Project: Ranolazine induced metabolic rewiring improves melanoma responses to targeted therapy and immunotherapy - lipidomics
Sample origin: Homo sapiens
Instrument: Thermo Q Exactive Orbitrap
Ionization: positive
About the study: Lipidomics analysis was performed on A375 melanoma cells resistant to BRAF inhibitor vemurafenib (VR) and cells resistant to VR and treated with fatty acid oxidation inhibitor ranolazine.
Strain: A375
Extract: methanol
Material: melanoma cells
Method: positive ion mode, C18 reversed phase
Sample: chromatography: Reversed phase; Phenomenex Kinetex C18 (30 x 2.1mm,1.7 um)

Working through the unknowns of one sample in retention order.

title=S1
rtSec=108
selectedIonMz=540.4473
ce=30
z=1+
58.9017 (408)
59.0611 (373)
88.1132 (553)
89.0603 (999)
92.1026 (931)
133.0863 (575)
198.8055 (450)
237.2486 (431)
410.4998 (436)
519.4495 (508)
Tentative composition C28H62NO8+. Much of the strong signal is not assigned to this ion.

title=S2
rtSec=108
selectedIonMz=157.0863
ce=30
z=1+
69.0707 (253) <C5H9+ (loss of C3H4O3)>
97.0651 (999) <C6H9O+ (loss of C2H4O2)>
99.0447 (589) <C5H7O2+ (loss of C3H6O)>
116.1442 (270)
136.8219 (230)
139.0084 (215)
C8H13O3+; most likely C8H12O3 as [M+H]+. No structure assigned. Confidence 0.84.

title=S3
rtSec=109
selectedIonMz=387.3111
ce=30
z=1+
57.0343 (422) <C3H5O+>
57.0707 (724) <C4H9+>
59.0613 (978)
61.8924 (280)
71.0863 (758) <C5H11+>
75.0448 (999) <C3H7O2+>
81.0704 (420) <C6H9+>
85.1015 (497) <C6H13+>
92.1021 (367)
95.0863 (355) <C7H11+>
131.0700 (414)
151.9001 (308)
264.9965 (351)
Tentative composition C22H43O5+. This spectrum alone may not be enough to confirm it. Confidence 0.52.

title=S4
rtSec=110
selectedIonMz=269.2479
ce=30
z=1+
54.9936 (472)
57.0710 (409) <C4H9+>
59.9477 (408)
69.0707 (734) <C5H9+>
81.0707 (481) <C6H9+ (loss of C11H24O2)>
92.1041 (975)
95.0862 (999) <C7H11+ (loss of C10H22O2)>
98.1223 (453)
104.9933 (654)
109.1015 (995) <C8H13+ (loss of C9H20O2)>
113.0602 (478) <C6H9O2+ (loss of C11H24)>
123.1174 (892) <C9H15+ (loss of C8H18O2)>
185.0894 (600)
Tentative composition C17H33O2+. This scan alone may not settle the call. Confidence 0.86. The spectrum may be mixed.

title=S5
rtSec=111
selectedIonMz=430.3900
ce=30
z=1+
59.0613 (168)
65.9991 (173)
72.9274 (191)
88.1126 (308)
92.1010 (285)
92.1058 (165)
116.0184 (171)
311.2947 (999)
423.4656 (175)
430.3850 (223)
Tentative composition C25H52NO4+. This scan alone may not settle the call. The spectrum may be mixed.

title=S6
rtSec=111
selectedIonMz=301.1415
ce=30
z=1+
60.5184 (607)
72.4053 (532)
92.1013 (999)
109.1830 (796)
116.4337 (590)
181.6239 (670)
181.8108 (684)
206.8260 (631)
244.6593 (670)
Tentative composition C16H22NaO4+. Much of the strong signal is not assigned to this ion.

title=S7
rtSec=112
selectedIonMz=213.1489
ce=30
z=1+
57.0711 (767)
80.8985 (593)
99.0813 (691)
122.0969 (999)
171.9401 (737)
Tentative composition C12H21O3+. This scan alone may not settle the call. Much of the strong signal is not assigned to this ion. The spectrum may be mixed.

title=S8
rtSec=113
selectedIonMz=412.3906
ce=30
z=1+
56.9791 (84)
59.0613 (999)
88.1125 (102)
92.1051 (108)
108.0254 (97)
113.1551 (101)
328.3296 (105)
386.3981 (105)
Candidate ion formulas, none certain: C24H50N3O2+ (score 0.30, explains 41%). Fragments with one fitting formula: 88.1125 C5H14N+, 59.0613 C2H7N2+.

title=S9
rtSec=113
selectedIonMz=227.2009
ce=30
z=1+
71.0499 (554) <C4H7O+ (loss of C10H20O)>
79.9437 (390)
83.0865 (483) <C6H11+ (loss of C8H16O2)>
95.0862 (999) <C7H11+ (loss of C7H16O2)>
107.0857 (774) <C8H11+ (loss of C6H16O2)>
121.1015 (994) <C9H13+ (loss of C5H14O2)>
123.0811 (679) <C8H11O+ (loss of C6H16O)>
123.1168 (534) <C9H15+ (loss of C5H12O2)>
145.8784 (406)
164.8156 (406)
177.8398 (429)
177.8554 (452)
205.0661 (405)
Tentative composition C14H27O2+. Confidence 0.81. The spectrum may be mixed.
Candidates for C14H26O2 [M+H]+, with the chance of each: 9E-Dodecenyl acetate, CCC=CCCCCCCCCOC(C)=O 0.13; 8E-Dodecenyl acetate, CCCC=CCCCCCCCOC(C)=O 0.09; 7E-Dodecenyl acetate, CCCCC=CCCCCCCOC(C)=O 0.07; none of these 0.71

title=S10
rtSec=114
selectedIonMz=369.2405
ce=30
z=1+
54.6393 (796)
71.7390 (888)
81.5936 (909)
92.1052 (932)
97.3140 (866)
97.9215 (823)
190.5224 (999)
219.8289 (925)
The ion is C19H38KO4+. This ion alone may not settle the call. Much of the strong signal is not assigned to this ion.

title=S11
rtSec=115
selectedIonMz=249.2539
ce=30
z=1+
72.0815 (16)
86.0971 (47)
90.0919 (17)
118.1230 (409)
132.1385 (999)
Fragments with one fitting formula: 132.1385 C7H18NO+, 118.1230 C6H16NO+.

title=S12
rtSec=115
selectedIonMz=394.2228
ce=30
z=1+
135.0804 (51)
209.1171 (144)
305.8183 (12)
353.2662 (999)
The ion is C21H32NO6+. This scan alone may not settle the call. Much of the strong signal is not assigned to this ion.

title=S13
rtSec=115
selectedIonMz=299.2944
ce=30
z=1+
55.0552 (109) <C4H7+>
57.0708 (801) <C4H9+>
67.0549 (94) <C5H7+>
69.0707 (205) <C5H9+>
71.0864 (645) <C5H11+>
81.0706 (223) <C6H9+>
83.0499 (46) <C5H7O+>
83.0863 (249) <C6H11+>
85.1020 (326) <C6H13+>
89.0605 (345)
95.0862 (332) <C7H11+>
97.1019 (163) <C7H13+>
101.0605 (52) <C5H9O2+ (loss of C14H30)>
103.0759 (263) <C5H11O2+ (loss of C14H28)>
107.0859 (62) <C8H11+ (loss of C11H28O2)>
109.1017 (168) <C8H13+ (loss of C11H26O2)>
117.0912 (131) <C6H13O2+ (loss of C13H26)>
123.1173 (110) <C9H15+ (loss of C10H24O2)>
135.1168 (54) <C10H15+ (loss of C9H24O2)>
173.1533 (49)
239.2368 (66)
257.2473 (999)
C19H39O2+; most likely C19H38O2 as [M+H]+. No structure assigned. Confidence 0.93.

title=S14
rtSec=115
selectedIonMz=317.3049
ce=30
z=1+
55.0551 (86) <C4H7+>
57.0708 (639) <C4H9+>
67.0550 (46) <C5H7+>
69.0707 (135) <C5H9+>
71.0864 (514) <C5H11+>
81.0706 (89) <C6H9+>
83.0499 (44) <C5H7O+>
83.0863 (135) <C6H11+>
85.1019 (362) <C6H13+>
89.0603 (215)
95.0860 (162) <C7H11+>
97.0655 (41) <C6H9O+>
97.1018 (89) <C7H13+>
103.0759 (235) <C5H11O2+>
109.1018 (85) <C8H13+>
117.0913 (72) <C6H13O2+>
121.1018 (39)
131.1069 (33)
145.1221 (35)
159.1386 (40) <C9H19O2+ (loss of C10H22O)>
187.1690 (46)
257.2473 (999)
Tentative composition C19H41O3+. Confidence 0.53.

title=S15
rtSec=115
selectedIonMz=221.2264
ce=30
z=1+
55.0552 (63) <C4H7+ (loss of C12H22)>
62.0268 (30)
67.0552 (276) <C5H7+ (loss of C11H22)>
69.0708 (69) <C5H9+ (loss of C11H20)>
81.0707 (542) <C6H9+ (loss of C10H20)>
83.0861 (45) <C6H11+ (loss of C10H18)>
92.1015 (57)
95.0861 (764) <C7H11+ (loss of C9H18)>
97.1014 (39)
101.1195 (39)
104.1075 (270)
109.1016 (305) <C8H13+ (loss of C8H16)>
118.1230 (999)
123.1171 (146) <C9H15+ (loss of C7H14)>
137.1327 (57) <C10H17+ (loss of C6H12)>
151.1484 (44) <C11H19+ (loss of C5H10)>
164.9631 (33)
174.9494 (29)
221.2265 (136) <C16H29+ precursor>
The ion is C16H29+. Confidence 0.99.

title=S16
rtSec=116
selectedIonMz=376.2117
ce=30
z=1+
57.0346 (127) <C3H5O+>
91.0396 (157) <C3H7O3+>
91.0548 (306) <C7H7+>
135.0807 (844) <C9H11O+>
149.8924 (160)
191.1073 (999) <C12H15O2+ (loss of C9H15NO3)>
209.1173 (597)
230.8057 (193)
Likely Bisphenol A (2,3-dihydroxypropyl) glycidyl ether, CC(C)(c1ccc(OCC(O)CO)cc1)c1ccc(OCC2CO2)cc1 or a close isomer (C21H26O5, [M+NH4]+). Confidence 0.82.
Candidates for C21H26O5 [M+NH4]+, with the chance of each: Bisphenol A (2,3-dihydroxypropyl) glycidyl ether, CC(C)(c1ccc(OCC(O)CO)cc1)c1ccc(OCC2CO2)cc1 0.28; none of these 0.72

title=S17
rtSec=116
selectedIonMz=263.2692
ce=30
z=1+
72.0817 (16)
86.0971 (36)
90.0921 (18)
118.1231 (15)
132.1385 (999) <C7H18NO+ (loss of C7H17NO)>
146.1540 (101) <C8H20NO+ (loss of C6H15NO)>
Tentative composition C14H35N2O2+. This scan alone may not settle the call. Confidence 0.82.

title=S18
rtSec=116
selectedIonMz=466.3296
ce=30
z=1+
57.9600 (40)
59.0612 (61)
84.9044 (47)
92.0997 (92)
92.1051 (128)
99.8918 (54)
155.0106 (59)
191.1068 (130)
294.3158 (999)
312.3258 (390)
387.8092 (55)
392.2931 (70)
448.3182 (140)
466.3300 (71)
Tentative composition C23H49NO6P+. This scan alone may not settle the call.

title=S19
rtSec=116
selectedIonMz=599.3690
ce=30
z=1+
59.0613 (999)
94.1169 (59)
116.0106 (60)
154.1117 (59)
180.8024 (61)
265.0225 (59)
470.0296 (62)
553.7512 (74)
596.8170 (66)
Candidate ion formulas, none certain: C26H57N4O7P2+ (score 0.24, explains 58%); C34H51N2O7+ (score 0.11, explains 50%). Fragments with one fitting formula: 59.0613 C2H7N2+.

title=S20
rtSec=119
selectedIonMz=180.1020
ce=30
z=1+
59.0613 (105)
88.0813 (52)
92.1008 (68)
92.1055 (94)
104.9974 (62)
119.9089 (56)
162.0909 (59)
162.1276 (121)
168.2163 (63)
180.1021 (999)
Tentative composition C10H14NO2+.

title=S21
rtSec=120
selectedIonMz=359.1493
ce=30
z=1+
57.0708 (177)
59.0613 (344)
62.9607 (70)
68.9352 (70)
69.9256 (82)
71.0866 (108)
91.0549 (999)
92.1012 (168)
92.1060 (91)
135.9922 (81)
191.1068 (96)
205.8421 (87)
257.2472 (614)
Fragments with one fitting formula: 91.0549 C7H7+, 59.0613 C2H7N2+, 57.0708 C4H9+. The spectrum may be mixed.

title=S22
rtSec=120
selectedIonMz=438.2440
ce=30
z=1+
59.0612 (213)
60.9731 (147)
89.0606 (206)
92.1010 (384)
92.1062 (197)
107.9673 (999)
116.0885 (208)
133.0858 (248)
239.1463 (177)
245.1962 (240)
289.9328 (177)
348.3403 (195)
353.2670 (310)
Fragments with one fitting formula: 89.0606 C4H9O2+, 59.0612 C2H7N2+.
